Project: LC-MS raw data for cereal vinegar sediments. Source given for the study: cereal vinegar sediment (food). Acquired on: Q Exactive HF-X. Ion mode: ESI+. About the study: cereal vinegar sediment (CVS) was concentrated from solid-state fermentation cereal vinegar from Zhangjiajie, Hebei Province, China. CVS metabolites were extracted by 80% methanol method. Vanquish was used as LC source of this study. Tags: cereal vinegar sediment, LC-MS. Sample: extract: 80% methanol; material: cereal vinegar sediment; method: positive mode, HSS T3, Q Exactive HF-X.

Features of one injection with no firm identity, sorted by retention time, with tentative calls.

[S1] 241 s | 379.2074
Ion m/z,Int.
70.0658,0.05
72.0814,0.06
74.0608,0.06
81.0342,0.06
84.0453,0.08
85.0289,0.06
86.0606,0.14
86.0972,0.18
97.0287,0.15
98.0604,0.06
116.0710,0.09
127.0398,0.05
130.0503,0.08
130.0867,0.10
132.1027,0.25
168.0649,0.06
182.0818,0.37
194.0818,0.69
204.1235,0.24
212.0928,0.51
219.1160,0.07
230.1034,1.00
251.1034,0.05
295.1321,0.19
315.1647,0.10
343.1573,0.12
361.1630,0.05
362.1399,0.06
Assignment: Tentative formulas, best first: C16H31N2O8+ (70% of fragment height). Small ions: 132.1027 C6H14NO2+, 130.0867 C6H12NO2+, 130.0503 C5H8NO3+, 116.0710 C5H10NO2+, 98.0604 C5H8NO+, 97.0287 C5H5O2+, 86.0972 C5H12N+, 86.0606 C4H8NO+, 85.0289 C4H5O2+, 84.0453 C4H6NO+, 81.0342 C5H5O+, 74.0608 C3H8NO+, 72.0814 C4H10N+. Often a marker: 86.0972 (leucine or isoleucine immonium); isomers are possible.

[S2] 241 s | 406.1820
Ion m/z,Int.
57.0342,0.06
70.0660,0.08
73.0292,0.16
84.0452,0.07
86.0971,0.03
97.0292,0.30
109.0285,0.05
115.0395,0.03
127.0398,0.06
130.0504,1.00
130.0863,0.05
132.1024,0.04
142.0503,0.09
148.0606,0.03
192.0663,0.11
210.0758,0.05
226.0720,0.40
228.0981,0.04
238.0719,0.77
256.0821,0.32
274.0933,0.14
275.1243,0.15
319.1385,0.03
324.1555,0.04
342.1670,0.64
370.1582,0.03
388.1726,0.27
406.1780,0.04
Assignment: Precursor loses H2O to 388.1726, CH2O2 + H2O to 342.1670. Small ions: 142.0503 C6H8NO3+, 130.0504 C5H8NO3+, 127.0398 C6H7O3+, 97.0292 C5H5O2+, 84.0452 C4H6NO+, 73.0292 C3H5O2+, 70.0660 C4H8N+, 57.0342 C3H5O+.

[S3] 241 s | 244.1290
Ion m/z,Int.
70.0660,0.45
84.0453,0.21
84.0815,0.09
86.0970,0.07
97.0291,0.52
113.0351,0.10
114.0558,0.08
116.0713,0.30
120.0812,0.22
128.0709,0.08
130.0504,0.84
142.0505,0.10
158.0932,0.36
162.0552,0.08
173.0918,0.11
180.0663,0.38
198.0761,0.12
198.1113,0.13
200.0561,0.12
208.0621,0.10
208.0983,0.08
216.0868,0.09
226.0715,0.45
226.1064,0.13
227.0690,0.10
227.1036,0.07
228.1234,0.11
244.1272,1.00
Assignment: Small ions: 158.0932 C6H12N3O2+, 142.0505 C6H8NO3+, 130.0504 C5H8NO3+, 128.0709 C6H10NO2+, 116.0713 C5H10NO2+, 114.0558 C5H8NO2+, 113.0351 C4H5N2O2+, 97.0291 C5H5O2+, 86.0970 C5H12N+, 84.0815 C5H10N+, 84.0453 C4H6NO+, 70.0660 C4H8N+. Often a marker: 84.0453 (glutamate or glutamine fragment), 70.0660 (proline immonium); isomers are possible.

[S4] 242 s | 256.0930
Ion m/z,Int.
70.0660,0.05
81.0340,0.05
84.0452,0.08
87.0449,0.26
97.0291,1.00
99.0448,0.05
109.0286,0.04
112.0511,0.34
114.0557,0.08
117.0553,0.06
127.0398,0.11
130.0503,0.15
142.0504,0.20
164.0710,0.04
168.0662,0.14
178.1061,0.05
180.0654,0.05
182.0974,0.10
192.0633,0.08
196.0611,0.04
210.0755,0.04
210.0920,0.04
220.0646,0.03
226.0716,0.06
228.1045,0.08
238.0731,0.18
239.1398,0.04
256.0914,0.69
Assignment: Tentative formulas, best first: C10H14N3O5+ (76% of fragment height). Under C10H14N3O5+: fragment formulas: 196.0611 C9H10NO4+, 192.0633 C5H10N3O5+, 180.0654 C9H10NO3+, 168.0662 C8H10NO3+, 164.0710 C9H10NO2+, 142.0504 C6H8NO3+, 130.0503 C5H8NO3+, 127.0398 C6H7O3+, 117.0553 C5H9O3+, 112.0511 C4H6N3O+, 109.0286 C6H5O2+, 99.0448 C5H7O2+, 97.0291 C5H5O2+, 87.0449 C4H7O2+, 84.0452 C4H6NO+, 81.0340 C5H5O+, 70.0660 C4H8N+.

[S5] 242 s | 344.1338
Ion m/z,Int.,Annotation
69.0343,0.03,
85.0290,0.04,
97.0291,0.07,C5H5O2+
107.0500,0.03,
127.0395,0.10,C6H7O3+
136.0762,0.20,C8H10NO+
143.0584,0.04,
144.0661,0.08,C6H10NO3+
147.0438,0.03,
148.0761,0.23,C9H10NO+
161.0687,0.05,
162.0763,0.03,
165.0551,0.30,C9H9O3+
182.0817,0.37,C9H12NO3+
184.0612,0.04,
194.0817,0.38,C10H12NO3+
202.0708,0.04,
214.0870,0.04,C13H12NO2+
260.0925,0.09,C14H14NO4+
262.1078,0.08,C14H16NO4+
280.1188,0.66,C14H18NO5+
281.1218,0.03,
298.1297,0.07,C14H20NO6+
308.1139,1.00,C15H18NO6+
309.1169,0.03,
326.1243,0.80,C15H20NO7+
327.1248,0.03,
344.1349,0.20,C15H22NO8+ (precursor)
Assignment: [M+H]+ of C15H21NO8; probably N-Fructosyl tyrosine, O=C(O)C(Cc1ccc(O)cc1)NCC1(O)OC(CO)C(O)C1O or a near isomer. Class: Carboxylic acids and derivatives.
Structure candidates for C15H21NO8 [M+H]+, most likely first: N-Fructosyl tyrosine, O=C(O)C(Cc1ccc(O)cc1)NCC1(O)OC(CO)C(O)C1O, p=0.27 | N-(1-deoxy-fructopyranos-1-yl)-tyrosine betaine, O=C(O)C(Cc1ccc(O)cc1)NCC1(O)OCC(O)C(O)C1O, p=0.15 | O=C(O)C(Cc1ccc(O)cc1)NCC(=O)C(O)C(O)C(O)CO, p=0.03 | something else, p=0.55

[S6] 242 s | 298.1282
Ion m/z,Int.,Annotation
70.0660,0.16,C4H8N+
76.0401,0.06,C2H6NO2+
81.0343,0.06,C5H5O+
84.0452,0.26,C4H6NO+
84.0819,0.05,C5H10N+
85.0292,0.06,C4H5O2+
86.0974,0.07,C5H12N+
87.0450,0.05,C4H7O2+
88.0402,0.05,C3H6NO2+
97.0293,0.07,C5H5O2+
102.0559,0.05,C4H8NO2+
127.0395,0.06,C6H7O3+
130.0507,0.09,C5H8NO3+
136.0635,0.05,
136.0761,0.28,C8H10NO+
137.0461,0.19,
148.0762,0.20,C9H10NO+
152.0576,0.07,
160.0767,0.07,C10H10NO+
187.0719,0.30,
210.0769,0.06,C10H12NO4+
252.0889,0.05,
262.1086,0.07,C14H16NO4+
280.0845,0.09,
280.1194,1.00,C14H18NO5+
280.1558,0.07,
281.1180,0.08,
298.1309,0.93,C14H20NO6+ (precursor)
Assignment: Best ion formula, uncertain: C14H20NO6+.

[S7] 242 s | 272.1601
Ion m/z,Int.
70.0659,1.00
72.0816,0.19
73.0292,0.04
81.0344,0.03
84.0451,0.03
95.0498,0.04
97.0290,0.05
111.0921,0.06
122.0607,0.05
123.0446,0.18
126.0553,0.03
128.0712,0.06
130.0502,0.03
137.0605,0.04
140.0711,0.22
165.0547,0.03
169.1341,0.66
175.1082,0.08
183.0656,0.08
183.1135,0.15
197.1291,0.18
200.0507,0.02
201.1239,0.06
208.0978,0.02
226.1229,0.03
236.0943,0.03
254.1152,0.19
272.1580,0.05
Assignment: Tentative formulas, best first: C12H22N3O4+ (91% of fragment height). If right, neutral C12H21N3O4, [M+H]+. Under C12H22N3O4+: main product ions: 201.1239 C9H17N2O3+, 197.1291 C10H17N2O2+, 183.1135 C9H15N2O2+, 183.0656 C9H11O4+, 175.1082 C7H15N2O3+, 169.1341 C9H17N2O+, 140.0711 C7H10NO2+, 128.0712 C6H10NO2+, 123.0446 C7H7O2+, 122.0607 C7H8NO+, 111.0921 C6H11N2+, 97.0290 C5H5O2+, 95.0498 C6H7O+, 72.0816 C4H10N+, 70.0659 C4H8N+. Precursor loses C2H5NO2 to 197.1291.

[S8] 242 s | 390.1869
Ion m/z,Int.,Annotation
84.0451,0.10,C4H6NO+
86.0972,0.56,C5H12N+
130.0502,0.07,C5H8NO3+
132.1023,1.00,C6H14NO2+
133.1055,0.01,
148.0606,0.05,C5H10NO4+
195.0774,0.02,
213.0879,0.03,
223.0717,0.01,
241.0824,0.15,C10H13N2O5+
259.0929,0.10,C10H15N2O6+
372.1711,0.02,
Assignment: [M+H]+ of C16H27N3O8; a weak lead is Glu-Glu-Ile, CCC(C)C(NC(=O)C(CCC(=O)O)NC(=O)C(N)CCC(=O)O)C(=O)O or something close to it.
Structure candidates for C16H27N3O8 [M+H]+, most likely first: Glu-Glu-Ile, CCC(C)C(NC(=O)C(CCC(=O)O)NC(=O)C(N)CCC(=O)O)C(=O)O, p=0.30 | Glu-Glu-Leu, CC(C)CC(NC(=O)C(CCC(=O)O)NC(=O)C(N)CCC(=O)O)C(=O)O, p=0.10 | Glu-Ile-Glu, CCC(C)C(NC(=O)C(N)CCC(=O)O)C(=O)NC(CCC(=O)O)C(=O)O, p=0.03 | something else, p=0.57

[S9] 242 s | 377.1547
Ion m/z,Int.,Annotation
57.0343,0.06,C3H5O+
70.0659,0.11,C4H8N+
72.0816,0.16,C4H10N+
73.0291,0.17,C3H5O2+
84.0449,0.05,C4H6NO+
85.0291,0.06,C4H5O2+
86.0971,0.15,C5H12N+
97.0288,0.10,C5H5O2+
113.0347,0.10,C4H5N2O2+
130.0502,0.16,C5H8NO3+
130.0866,0.08,C6H12NO2+
131.0533,0.09,
132.1024,0.17,C6H14NO2+
179.0815,0.07,C9H11N2O2+
192.0822,0.05,C14H10N+
197.0926,0.14,C9H13N2O3+
209.0933,0.05,C10H13N2O3+
215.1031,0.32,C9H15N2O4+
215.1380,0.06,
226.0714,0.07,C10H12NO5+
227.0746,0.16,
227.1033,0.12,C10H15N2O4+
245.1138,1.00,C10H17N2O5+
331.1137,0.08,
341.1347,0.05,C15H21N2O7+
342.1562,0.06,
359.1439,0.14,
377.1583,0.16,C15H25N2O9+ (precursor)
Assignment: Likely formula C15H24N2O9 ([M+H]+, ion C15H25N2O9+).

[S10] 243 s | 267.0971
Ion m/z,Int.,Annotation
70.0659,0.05,C4H8N+
73.0292,0.05,C3H5O2+
84.0451,0.04,C4H6NO+
86.0972,0.03,
89.0605,0.05,C4H9O2+
96.0449,0.02,C5H6NO+
97.0289,0.03,C5H5O2+
122.0606,0.53,C7H8NO+
130.0504,0.04,C5H8NO3+
138.0558,0.07,C7H8NO2+
142.0868,0.04,C7H12NO2+
150.0554,0.03,C8H8NO2+
150.0917,0.06,C9H12NO+
168.0657,0.03,C8H10NO3+
176.0708,0.04,C10H10NO2+
177.0076,0.03,
185.0810,0.02,C9H13O4+
196.0973,0.04,C10H14NO3+
203.0816,0.06,C11H11N2O2+
205.0979,0.16,C11H13N2O2+
221.0920,0.03,
221.1295,0.32,
222.0778,0.04,C11H12NO4+
239.1060,0.02,
245.0017,0.03,
249.0879,0.45,C12H13N2O4+
249.1239,0.07,
267.0989,1.00,C12H15N2O5+ (precursor)
Assignment: Likely formula C12H14N2O5 ([M+H]+, ion C12H15N2O5+).

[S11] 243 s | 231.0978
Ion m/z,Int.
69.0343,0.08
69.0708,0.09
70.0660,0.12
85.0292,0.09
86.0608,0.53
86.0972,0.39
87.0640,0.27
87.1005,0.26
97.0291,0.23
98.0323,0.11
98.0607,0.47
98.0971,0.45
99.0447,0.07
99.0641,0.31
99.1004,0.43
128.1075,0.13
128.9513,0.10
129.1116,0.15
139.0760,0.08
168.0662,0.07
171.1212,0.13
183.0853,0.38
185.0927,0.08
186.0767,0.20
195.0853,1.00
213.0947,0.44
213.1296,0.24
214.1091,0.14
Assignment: Precursor loses CH3NO to 186.0767. Small ions: 168.0662 C8H10NO3+, 128.1075 C7H14NO+, 99.0447 C5H7O2+, 98.0971 C6H12N+, 98.0607 C5H8NO+, 97.0291 C5H5O2+, 86.0972 C5H12N+, 86.0608 C4H8NO+, 85.0292 C4H5O2+, 70.0660 C4H8N+, 69.0708 C5H9+, 69.0343 C4H5O+. Often a marker: 86.0972 (leucine or isoleucine immonium); isomers are possible.

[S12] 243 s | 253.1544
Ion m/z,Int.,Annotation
69.0343,0.21,C4H5O+
70.0658,0.13,C4H8N+
72.0816,0.10,C4H10N+
84.0451,0.09,C4H6NO+
85.0292,0.19,C4H5O2+
87.0449,0.08,C4H7O2+
96.0451,0.10,C5H6NO+
97.0289,0.07,C5H5O2+
98.0607,0.11,C5H8NO+
109.0288,0.06,C6H5O2+
111.0446,0.10,C6H7O2+
114.0919,0.24,C6H12NO+
124.0397,0.07,C6H6NO2+
127.0397,0.08,C6H7O3+
129.0551,0.18,C6H9O3+
147.0656,0.06,
156.0773,0.16,
158.0819,0.15,C7H12NO3+
165.0554,0.12,C9H9O3+
166.0497,0.07,C8H8NO3+
193.1345,0.09,C11H17N2O+
207.0848,0.18,
207.1137,0.15,C11H15N2O2+
208.0977,0.27,C11H14NO3+
217.0981,0.06,
235.1122,0.11,
236.0925,0.17,
253.1553,1.00,C13H21N2O3+ (precursor)
Assignment: Best ion formula, uncertain: C13H21N2O3+. This spectrum alone may not be enough to confirm it.
Structure candidates for C13H20N2O3 [M+H]+, most likely first: N-(4-aminobutyl)-3-(3,4-dihydroxyphenyl)propanimidic acid, NCCCCNC(=O)CCc1ccc(O)c(O)c1, p=0.38 | something else, p=0.62

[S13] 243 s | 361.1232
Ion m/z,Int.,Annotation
70.0659,0.22,C4H8N+
72.0816,0.22,C4H10N+
84.0452,0.12,C4H6NO+
97.0290,0.65,C5H5O2+
109.0290,0.11,C6H5O2+
126.0556,0.09,C6H8NO2+
128.0714,0.13,C6H10NO2+
148.0609,0.09,C5H10NO4+
157.0975,0.10,C7H13N2O2+
168.0656,0.24,C8H10NO3+
181.0614,0.10,C8H9N2O3+
186.0759,0.20,
187.0721,0.13,C7H11N2O4+
199.0719,1.00,C8H11N2O4+
217.0832,0.25,C8H13N2O5+
223.0718,0.21,C10H11N2O4+
227.0668,0.25,C9H11N2O5+
262.1046,0.09,
265.0828,0.43,C12H13N2O5+
297.1089,0.13,C13H17N2O6+
298.1425,0.11,
307.0928,0.24,C14H15N2O6+
315.1206,0.11,C13H19N2O7+
316.1503,0.17,
325.1038,0.11,C14H17N2O7+
343.1147,0.22,C14H19N2O8+
343.1575,0.11,
361.1212,0.12,
Assignment: Likely formula C14H20N2O9 ([M+H]+, ion C14H21N2O9+).

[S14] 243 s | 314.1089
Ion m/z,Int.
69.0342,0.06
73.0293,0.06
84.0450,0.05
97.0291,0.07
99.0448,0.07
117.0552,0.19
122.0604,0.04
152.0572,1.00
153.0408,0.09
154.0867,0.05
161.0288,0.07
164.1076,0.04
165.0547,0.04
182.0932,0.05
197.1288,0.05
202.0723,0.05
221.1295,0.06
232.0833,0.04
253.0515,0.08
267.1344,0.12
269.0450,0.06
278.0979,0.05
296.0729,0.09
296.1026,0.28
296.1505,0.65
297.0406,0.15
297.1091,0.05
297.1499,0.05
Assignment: Precursor loses C6H10O5 to 152.0572. Small ions: 117.0552 C5H9O3+, 99.0448 C5H7O2+, 97.0291 C5H5O2+, 73.0293 C3H5O2+, 69.0342 C4H5O+.

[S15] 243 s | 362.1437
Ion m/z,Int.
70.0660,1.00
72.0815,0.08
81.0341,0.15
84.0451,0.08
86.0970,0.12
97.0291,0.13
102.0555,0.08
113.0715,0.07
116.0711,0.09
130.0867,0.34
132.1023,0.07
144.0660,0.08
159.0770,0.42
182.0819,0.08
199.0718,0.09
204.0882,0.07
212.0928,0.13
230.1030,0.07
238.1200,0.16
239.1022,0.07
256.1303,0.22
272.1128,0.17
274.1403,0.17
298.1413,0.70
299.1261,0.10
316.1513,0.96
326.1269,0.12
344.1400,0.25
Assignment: Small ions: 159.0770 C6H11N2O3+, 144.0660 C6H10NO3+, 132.1023 C6H14NO2+, 130.0867 C6H12NO2+, 116.0711 C5H10NO2+, 113.0715 C5H9N2O+, 102.0555 C4H8NO2+, 97.0291 C5H5O2+, 86.0970 C5H12N+, 84.0451 C4H6NO+, 81.0341 C5H5O+, 72.0815 C4H10N+, 70.0660 C4H8N+. Often a marker: 70.0660 (proline immonium); isomers are possible.

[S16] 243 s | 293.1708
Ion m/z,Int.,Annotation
69.0340,0.03,
85.0290,0.02,
86.0970,0.25,C5H12N+
88.0399,0.01,
97.0289,0.03,
98.0969,0.04,
99.0445,0.01,
116.1073,0.03,
127.0392,0.08,C6H7O3+
128.1072,0.02,
132.1020,0.33,C6H14NO2+
143.0579,0.02,
144.1020,0.32,C7H14NO2+
145.0497,0.02,
161.0684,0.04,
174.1126,0.01,
210.1125,0.04,C11H16NO3+
212.1283,0.10,C11H18NO3+
230.1388,0.74,C11H20NO4+
248.1494,0.21,C11H22NO5+
258.1336,0.63,
276.1442,1.00,
Assignment: The ion is C12H25N2O6+. Class: Carboxylic acids and derivatives.

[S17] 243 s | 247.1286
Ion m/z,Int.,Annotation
55.0551,0.02,
69.0343,0.02,
69.0706,0.02,
72.0816,0.35,C4H10N+
84.0451,0.04,
85.0291,0.03,
86.0608,0.03,
86.0972,0.70,C5H12N+
97.0291,0.04,
98.0607,0.03,
98.0971,0.10,C6H12N+
99.0447,0.02,
115.0398,0.02,
118.0869,0.05,C5H12NO2+
127.0396,0.04,C6H7O3+
144.1023,0.05,C7H14NO2+
148.0616,0.03,
156.0661,0.02,
182.0818,0.02,
183.1134,0.13,C9H15N2O2+
184.0611,0.02,
194.0818,0.05,C10H12NO3+
201.1240,0.02,
201.1683,0.02,
212.0925,0.04,
212.1293,0.02,
229.1190,0.04,C10H17N2O4+
230.1395,1.00,
Assignment: Likely formula C10H18N2O5 ([M+H]+, ion C10H19N2O5+).

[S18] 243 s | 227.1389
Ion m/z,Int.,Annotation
70.0660,0.25,C4H8N+
81.0343,0.07,C5H5O+
84.0451,0.16,C4H6NO+
84.0815,0.32,C5H10N+
86.0609,0.23,C4H8NO+
86.0972,0.18,C5H12N+
96.0451,0.06,C5H6NO+
97.0290,0.15,C5H5O2+
98.0325,0.08,
114.0560,0.07,C5H8NO2+
116.0711,0.25,C5H10NO2+
130.0504,0.07,C5H8NO3+
131.0541,0.07,
137.1078,0.07,C8H13N2+
157.0613,0.25,C6H9N2O3+
163.0870,0.81,C9H11N2O+
180.0659,0.08,
181.0702,0.26,
181.0971,0.24,C9H13N2O2+
182.0822,0.08,C9H12NO3+
182.0954,0.06,
185.0926,0.14,C8H13N2O3+
191.0817,0.09,
209.0928,0.51,
209.1271,0.11,
210.0760,0.21,
210.1325,0.11,
227.1397,1.00,C11H19N2O3+ (precursor)
Assignment: Likely formula C11H18N2O3 ([M+H]+, ion C11H19N2O3+).

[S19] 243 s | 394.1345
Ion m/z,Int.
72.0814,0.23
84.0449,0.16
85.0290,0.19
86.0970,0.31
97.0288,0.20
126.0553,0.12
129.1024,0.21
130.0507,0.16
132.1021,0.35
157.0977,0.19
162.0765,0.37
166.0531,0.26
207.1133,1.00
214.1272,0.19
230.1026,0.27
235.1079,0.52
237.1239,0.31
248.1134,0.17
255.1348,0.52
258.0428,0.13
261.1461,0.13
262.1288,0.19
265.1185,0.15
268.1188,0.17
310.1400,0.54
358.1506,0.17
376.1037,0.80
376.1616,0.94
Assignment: Small ions: 157.0977 C7H13N2O2+, 130.0507 C5H8NO3+, 126.0553 C6H8NO2+, 97.0288 C5H5O2+, 86.0970 C5H12N+, 85.0290 C4H5O2+, 84.0449 C4H6NO+, 72.0814 C4H10N+. Often a marker: 86.0970 (leucine or isoleucine immonium), 84.0449 (glutamate or glutamine fragment); isomers are possible.
